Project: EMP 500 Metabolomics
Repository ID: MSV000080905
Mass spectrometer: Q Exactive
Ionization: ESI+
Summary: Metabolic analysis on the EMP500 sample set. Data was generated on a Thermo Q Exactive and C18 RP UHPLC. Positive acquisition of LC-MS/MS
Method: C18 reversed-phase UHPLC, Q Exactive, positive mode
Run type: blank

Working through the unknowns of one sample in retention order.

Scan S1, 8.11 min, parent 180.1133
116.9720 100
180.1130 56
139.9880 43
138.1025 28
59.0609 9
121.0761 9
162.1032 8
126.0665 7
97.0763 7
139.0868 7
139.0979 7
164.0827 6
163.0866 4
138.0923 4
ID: Likely formula C9H13N3O ([M+H]+, ion C9H14N3O+). Some main peaks are unassigned, so the spectrum may be mixed.

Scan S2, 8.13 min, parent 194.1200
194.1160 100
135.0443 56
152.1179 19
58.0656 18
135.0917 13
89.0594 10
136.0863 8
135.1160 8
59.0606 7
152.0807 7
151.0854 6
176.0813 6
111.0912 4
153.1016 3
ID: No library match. No confident formula. Low-mass fragments fit 89.0594 C4H9O2+, 58.0656 C3H8N+.

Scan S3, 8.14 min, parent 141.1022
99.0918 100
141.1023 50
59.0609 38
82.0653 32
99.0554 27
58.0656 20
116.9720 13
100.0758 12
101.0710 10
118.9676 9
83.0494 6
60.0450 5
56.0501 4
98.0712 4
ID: Likely formula C7H12N2O ([M+H]+, ion C7H13N2O+). Estimated probability 0.83.
Annotated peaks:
  m/z 56.0501 C3H6N+ (loss of C4H7NO)
  m/z 58.0656 C3H8N+ (loss of C4H5NO)
  m/z 59.0609 C2H7N2+ (loss of C5H6O)
  m/z 60.0450 C2H6NO+ (loss of C5H7N)
  m/z 82.0653 C5H8N+ (loss of C2H5NO)
  m/z 83.0494 C5H7O+ (loss of C2H6N2)
  m/z 99.0554 C4H7N2O+ (loss of C3H6)
  m/z 99.0918 C5H11N2+ (loss of C2H2O)
  m/z 100.0758 C5H10NO+ (loss of C2H3N)
  m/z 101.0710 C4H9N2O+ (loss of C3H4)
  m/z 141.1023 C7H13N2O+ precursor

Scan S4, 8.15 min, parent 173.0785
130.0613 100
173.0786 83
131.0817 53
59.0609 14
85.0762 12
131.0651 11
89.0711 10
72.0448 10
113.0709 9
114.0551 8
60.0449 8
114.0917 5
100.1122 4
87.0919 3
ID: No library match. No confident formula. Low-mass fragments fit 131.0817 C5H11N2O2+, 114.0551 C5H8NO2+, 113.0709 C5H9N2O+.

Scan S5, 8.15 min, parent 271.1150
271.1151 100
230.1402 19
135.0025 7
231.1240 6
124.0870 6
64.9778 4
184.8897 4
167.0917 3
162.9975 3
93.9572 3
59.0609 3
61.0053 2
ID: Reads as inorganic or metal-containing ion. A better scan would help confirm this. Estimated probability 0.77.

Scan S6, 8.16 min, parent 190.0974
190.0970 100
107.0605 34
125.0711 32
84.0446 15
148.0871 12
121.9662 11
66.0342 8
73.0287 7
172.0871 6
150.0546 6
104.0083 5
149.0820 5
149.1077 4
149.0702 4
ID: Likely formula C10H11N3O ([M+H]+, ion C10H12N3O+). A better scan would help confirm this. Estimated probability 0.86.
Annotated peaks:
  m/z 66.0342 C4H4N+
  m/z 84.0446 C4H6NO+
  m/z 107.0605 C6H7N2+ (loss of C4H5NO)
  m/z 125.0711 C6H9N2O+ (loss of C4H3N)
  m/z 148.0871 C8H10N3+ (loss of C2H2O)
  m/z 149.0702 C8H9N2O+ (loss of C2H3N)
  m/z 172.0871 C10H10N3+ (loss of H2O)
  m/z 190.0970 C10H12N3O+ precursor
Structure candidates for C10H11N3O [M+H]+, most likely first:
  Cc1cc(C)n2c(=O)cc(C)nc2n1 (in silico): 0.19
  not listed: 0.81

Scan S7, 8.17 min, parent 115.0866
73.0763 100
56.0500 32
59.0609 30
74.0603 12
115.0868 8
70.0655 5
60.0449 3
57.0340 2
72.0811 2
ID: Likely formula C5H10N2O ([M+H]+, ion C5H11N2O+). Estimated probability 0.90.
Annotated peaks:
  m/z 56.0500 C3H6N+ (loss of C2H5NO)
  m/z 59.0609 C2H7N2+ (loss of C3H4O)
  m/z 70.0655 C4H8N+ (loss of CH3NO)
  m/z 73.0763 C3H9N2+ (loss of C2H2O)
  m/z 74.0603 C3H8NO+ (loss of C2H3N)
  m/z 115.0868 C5H11N2O+ precursor
Structure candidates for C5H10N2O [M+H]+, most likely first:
  N-(1-aminopropylidene)acetamide, CCC(N)=NC(C)=O: 0.10
  N-ethanimidoyl-N-methylacetamide, CC(=N)N(C)C(C)=O: 0.05
  not listed: 0.85

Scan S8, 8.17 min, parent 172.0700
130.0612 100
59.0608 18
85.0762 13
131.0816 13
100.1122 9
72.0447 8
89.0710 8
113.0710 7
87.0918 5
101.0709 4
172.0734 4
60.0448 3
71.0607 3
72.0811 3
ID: Likely formula C6H9N3O3 ([M+H]+, ion C6H10N3O3+). Estimated probability 0.88.
Annotated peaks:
  m/z 59.0608 C2H7N2+
  m/z 72.0447 C3H6NO+
  m/z 85.0762 C4H9N2+ (loss of C2HNO3)
  m/z 89.0710 C3H9N2O+ (loss of C3HNO2)
  m/z 101.0709 C4H9N2O+ (loss of C2HNO2)
  m/z 113.0710 C5H9N2O+ (loss of CHNO2)
  m/z 130.0612 C4H8N3O2+ (loss of C2H2O)
  m/z 172.0734 C6H10N3O3+ precursor

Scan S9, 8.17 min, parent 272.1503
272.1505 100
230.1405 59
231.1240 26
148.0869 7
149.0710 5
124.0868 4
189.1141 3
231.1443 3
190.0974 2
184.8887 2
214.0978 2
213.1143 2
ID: Best ion formula, uncertain: C14H18N5O+. Another ion of the same compound would help confirm this. Estimated probability 0.87.
Annotated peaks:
  m/z 124.0868 C6H10N3+
  m/z 148.0869 C8H10N3+
  m/z 149.0710 C8H9N2O+
  m/z 189.1141 C10H13N4+ (loss of C4H5NO)
  m/z 230.1405 C12H16N5+ (loss of C2H2O)
  m/z 231.1240 C12H15N4O+ (loss of C2H3N)
  m/z 272.1505 C14H18N5O+ precursor

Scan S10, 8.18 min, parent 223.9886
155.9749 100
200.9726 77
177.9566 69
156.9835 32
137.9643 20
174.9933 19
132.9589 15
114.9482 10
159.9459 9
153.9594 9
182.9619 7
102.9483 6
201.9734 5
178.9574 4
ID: Reads as inorganic or metal-containing ion. Estimated probability 0.80.

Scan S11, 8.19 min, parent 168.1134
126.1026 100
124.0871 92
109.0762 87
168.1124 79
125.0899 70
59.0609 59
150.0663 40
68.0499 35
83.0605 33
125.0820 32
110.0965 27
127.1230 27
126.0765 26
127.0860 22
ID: Likely formula C8H13N3O ([M+H]+, ion C8H14N3O+). Estimated probability 0.82.
Annotated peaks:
  m/z 59.0609 C2H7N2+
  m/z 68.0499 C4H6N+
  m/z 83.0605 C4H7N2+ (loss of C4H7NO)
  m/z 109.0762 C6H9N2+ (loss of C2H5NO)
  m/z 110.0965 C7H12N+ (loss of CH2N2O)
  m/z 124.0871 C6H10N3+ (loss of C2H4O)
  m/z 126.1026 C6H12N3+ (loss of C2H2O)
  m/z 127.0860 C6H11N2O+ (loss of C2H3N)
  m/z 168.1124 C8H14N3O+ precursor

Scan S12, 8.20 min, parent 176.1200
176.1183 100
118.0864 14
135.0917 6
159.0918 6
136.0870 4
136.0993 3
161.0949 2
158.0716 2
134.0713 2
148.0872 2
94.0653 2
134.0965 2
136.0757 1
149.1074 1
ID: Best ion formula, uncertain: C10H14N3+. Estimated probability 0.85.
Annotated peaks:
  m/z 94.0653 C6H8N+ (loss of C4H6N2)
  m/z 134.0713 C7H8N3+ (loss of C3H6)
  m/z 134.0965 C9H12N+ (loss of CH2N2)
  m/z 135.0917 C8H11N2+ (loss of C2H3N)
  m/z 136.0870 C7H10N3+ (loss of C3H4)
  m/z 136.0993 C8H12N2+•
  m/z 148.0872 C8H10N3+ (loss of C2H4)
  m/z 149.1074 C9H13N2+ (loss of HCN)
  m/z 159.0918 C10H11N2+ (loss of NH3)
  m/z 161.0949 C9H11N3+•
  m/z 176.1183 C10H14N3+ precursor

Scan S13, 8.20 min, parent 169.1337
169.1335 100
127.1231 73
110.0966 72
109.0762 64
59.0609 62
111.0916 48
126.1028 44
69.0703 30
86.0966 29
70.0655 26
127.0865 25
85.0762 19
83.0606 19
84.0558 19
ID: Likely formula C9H16N2O ([M+H]+, ion C9H17N2O+). Estimated probability 0.82.
Annotated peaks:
  m/z 59.0609 C2H7N2+
  m/z 69.0703 C5H9+
  m/z 70.0655 C4H8N+ (loss of C5H9NO)
  m/z 83.0606 C4H7N2+ (loss of C5H10O)
  m/z 85.0762 C4H9N2+ (loss of C5H8O)
  m/z 86.0966 C5H12N+ (loss of C4H5NO)
  m/z 109.0762 C6H9N2+ (loss of C3H8O)
  m/z 110.0966 C7H12N+ (loss of C2H5NO)
  m/z 111.0916 C6H11N2+ (loss of C3H6O)
  m/z 127.0865 C6H11N2O+ (loss of C3H6)
  m/z 127.1231 C7H15N2+ (loss of C2H2O)
  m/z 169.1335 C9H17N2O+ precursor

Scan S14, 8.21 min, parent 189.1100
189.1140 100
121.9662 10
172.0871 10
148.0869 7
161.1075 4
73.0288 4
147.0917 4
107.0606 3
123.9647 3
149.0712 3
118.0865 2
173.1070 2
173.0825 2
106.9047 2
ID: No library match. No confident formula. Low-mass fragments fit 118.0865 C5H12NO2+, 107.0606 C6H7N2+.

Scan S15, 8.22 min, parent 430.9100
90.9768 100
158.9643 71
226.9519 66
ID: Reads as inorganic or metal-containing ion. Estimated probability 0.80.

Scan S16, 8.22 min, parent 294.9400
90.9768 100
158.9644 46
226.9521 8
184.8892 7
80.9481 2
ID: Reads as inorganic or metal-containing ion. Estimated probability 0.80.

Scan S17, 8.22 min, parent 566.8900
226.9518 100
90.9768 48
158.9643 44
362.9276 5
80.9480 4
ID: Reads as inorganic or metal-containing ion. Estimated probability 0.80.

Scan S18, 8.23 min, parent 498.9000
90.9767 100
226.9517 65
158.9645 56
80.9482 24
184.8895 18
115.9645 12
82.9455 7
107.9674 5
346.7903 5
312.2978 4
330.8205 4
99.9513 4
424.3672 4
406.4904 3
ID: Reads as salt cluster ion (C7H3O10F6Na6+). Estimated probability 0.96.

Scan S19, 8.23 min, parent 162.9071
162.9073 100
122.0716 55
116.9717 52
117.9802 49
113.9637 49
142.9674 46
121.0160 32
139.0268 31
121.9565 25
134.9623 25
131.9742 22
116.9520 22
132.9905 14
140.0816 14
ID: Reads as inorganic or metal-containing ion. Estimated probability 0.80.

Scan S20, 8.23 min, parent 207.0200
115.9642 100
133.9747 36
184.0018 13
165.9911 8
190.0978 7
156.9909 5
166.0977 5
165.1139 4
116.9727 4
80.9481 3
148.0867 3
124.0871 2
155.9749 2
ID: Reads as inorganic or metal-containing ion. A better scan would help confirm this. Estimated probability 0.78.

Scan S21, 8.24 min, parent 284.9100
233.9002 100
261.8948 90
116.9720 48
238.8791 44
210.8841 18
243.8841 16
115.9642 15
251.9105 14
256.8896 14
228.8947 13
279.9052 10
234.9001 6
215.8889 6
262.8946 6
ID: Reads as inorganic or metal-containing ion. Estimated probability 0.80.

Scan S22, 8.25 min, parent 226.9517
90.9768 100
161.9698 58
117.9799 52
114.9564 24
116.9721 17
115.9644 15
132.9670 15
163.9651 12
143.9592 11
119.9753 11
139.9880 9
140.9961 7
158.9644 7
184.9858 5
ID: Reads as inorganic or metal-containing ion. Estimated probability 0.80.

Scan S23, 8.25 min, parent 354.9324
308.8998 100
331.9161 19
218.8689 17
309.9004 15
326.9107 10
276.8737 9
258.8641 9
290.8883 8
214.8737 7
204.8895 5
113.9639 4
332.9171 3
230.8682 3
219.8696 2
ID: Reads as inorganic or metal-containing ion. Estimated probability 0.80.

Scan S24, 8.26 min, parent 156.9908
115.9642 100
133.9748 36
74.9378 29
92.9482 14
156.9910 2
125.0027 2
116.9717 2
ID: Reads as inorganic or metal-containing ion. Estimated probability 0.80.

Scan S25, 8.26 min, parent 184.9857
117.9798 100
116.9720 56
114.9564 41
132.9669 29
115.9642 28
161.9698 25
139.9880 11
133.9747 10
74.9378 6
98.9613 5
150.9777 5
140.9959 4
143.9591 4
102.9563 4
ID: Reads as inorganic or metal-containing ion. Estimated probability 0.80.

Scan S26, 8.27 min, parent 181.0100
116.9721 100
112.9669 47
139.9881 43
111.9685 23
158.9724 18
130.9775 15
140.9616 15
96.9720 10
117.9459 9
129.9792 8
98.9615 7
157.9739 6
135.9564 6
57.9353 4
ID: Reads as inorganic or metal-containing ion. Estimated probability 0.80.

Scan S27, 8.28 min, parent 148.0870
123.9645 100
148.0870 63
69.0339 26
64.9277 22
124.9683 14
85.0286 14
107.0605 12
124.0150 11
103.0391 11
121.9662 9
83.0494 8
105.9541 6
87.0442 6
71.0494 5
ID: Best ion formula, uncertain: C8H10N3+. The call may need more than this one scan. Some main peaks are unassigned, so the spectrum may be mixed.

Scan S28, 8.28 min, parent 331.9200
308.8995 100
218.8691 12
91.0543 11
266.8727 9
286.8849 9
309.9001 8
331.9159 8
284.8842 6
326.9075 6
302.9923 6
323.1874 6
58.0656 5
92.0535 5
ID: Reads as inorganic or metal-containing ion. Estimated probability 0.80.

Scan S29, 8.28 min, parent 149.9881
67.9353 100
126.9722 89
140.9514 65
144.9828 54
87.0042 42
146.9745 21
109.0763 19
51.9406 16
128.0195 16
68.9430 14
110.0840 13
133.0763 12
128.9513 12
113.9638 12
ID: Reads as inorganic or metal-containing ion. Estimated probability 0.80.
